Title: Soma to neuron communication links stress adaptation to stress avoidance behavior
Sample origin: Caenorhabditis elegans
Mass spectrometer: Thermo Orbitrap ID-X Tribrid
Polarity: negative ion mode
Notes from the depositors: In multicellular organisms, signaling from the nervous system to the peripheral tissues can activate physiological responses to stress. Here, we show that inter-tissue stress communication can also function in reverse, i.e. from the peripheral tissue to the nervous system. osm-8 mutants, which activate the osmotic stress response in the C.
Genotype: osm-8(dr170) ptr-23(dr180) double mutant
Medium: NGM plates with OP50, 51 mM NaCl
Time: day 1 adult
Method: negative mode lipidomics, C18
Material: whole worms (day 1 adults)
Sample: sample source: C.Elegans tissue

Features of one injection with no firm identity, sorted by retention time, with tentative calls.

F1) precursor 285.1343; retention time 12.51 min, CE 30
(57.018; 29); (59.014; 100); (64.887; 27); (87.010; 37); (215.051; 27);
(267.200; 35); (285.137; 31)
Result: Ion C14H21O6-, likely [M-H]- of C14H22O6; structure open. A better scan would help confirm this. The spectrum may be mixed.
Fragment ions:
- 285.137 precursor
- 87.010 C3H3O3-
- 59.014 C2H3O2-

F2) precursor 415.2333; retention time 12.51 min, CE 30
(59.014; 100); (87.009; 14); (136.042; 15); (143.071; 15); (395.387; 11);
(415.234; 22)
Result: Tentative composition C21H35O8-. The spectrum may be mixed.
Fragment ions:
- 415.234 precursor
- 143.071 C7H11O3-
- 87.009 C3H3O3-
- 59.014 C2H3O2-

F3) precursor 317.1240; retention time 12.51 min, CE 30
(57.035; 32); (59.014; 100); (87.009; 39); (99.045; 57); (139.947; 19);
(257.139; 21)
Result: Tentative composition C14H21O8-. The spectrum may be mixed.
Fragment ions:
- 99.045 C5H7O2-
- 87.009 C3H3O3-
- 59.014 C2H3O2-
- 57.035 C3H5O-

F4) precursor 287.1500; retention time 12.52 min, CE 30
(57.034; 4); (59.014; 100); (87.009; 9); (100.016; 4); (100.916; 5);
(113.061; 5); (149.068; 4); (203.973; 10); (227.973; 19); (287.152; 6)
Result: Tentative composition C14H23O6-. The spectrum may be mixed.
Fragment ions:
- 287.152 precursor
- 113.061 C6H9O2-
- 87.009 C3H3O3-
- 59.014 C2H3O2-

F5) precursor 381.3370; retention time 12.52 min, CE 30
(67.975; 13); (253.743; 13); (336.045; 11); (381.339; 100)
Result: Tentative composition C24H45O3-. A better scan would help confirm this. The spectrum may be mixed.

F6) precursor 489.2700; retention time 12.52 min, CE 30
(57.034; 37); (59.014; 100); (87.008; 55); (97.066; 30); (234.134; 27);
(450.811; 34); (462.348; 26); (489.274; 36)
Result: Tentative composition C24H41O10-. A better scan would help confirm this. The spectrum may be mixed.
Fragment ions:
- 489.274 precursor
- 97.066 C6H9O-
- 87.008 C3H3O3-
- 59.014 C2H3O2-
- 57.034 C3H5O-

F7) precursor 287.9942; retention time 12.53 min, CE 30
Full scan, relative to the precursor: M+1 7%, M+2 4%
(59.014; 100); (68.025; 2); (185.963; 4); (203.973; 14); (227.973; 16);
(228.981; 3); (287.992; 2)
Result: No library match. Ranked ion formulas (unconfirmed): C8H8N3O5P2- 0.73; C6H11NO8PS- 0.20. The first would be C8H9N3O5P2 as [M-H]-. Under C8H8N3O5P2-: assigned ions: 227.973 C6H4N3O3P2-, 203.973 C4H4N3O3P2-, 59.014 C2H3O2-. Neutral losses: C2H4O2 to 227.973.

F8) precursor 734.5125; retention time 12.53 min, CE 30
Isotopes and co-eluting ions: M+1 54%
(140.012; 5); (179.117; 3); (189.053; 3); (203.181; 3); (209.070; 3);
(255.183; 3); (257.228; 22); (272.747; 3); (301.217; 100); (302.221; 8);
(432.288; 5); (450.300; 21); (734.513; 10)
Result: Tentative composition C42H73NO7P-.
Fragment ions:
- 734.513 precursor
- 450.300 C22H45NO6P-
- 432.288 C22H43NO5P-
- 301.217 C20H29O2-
- 257.228 C19H29-
- 140.012 C2H7NO4P-
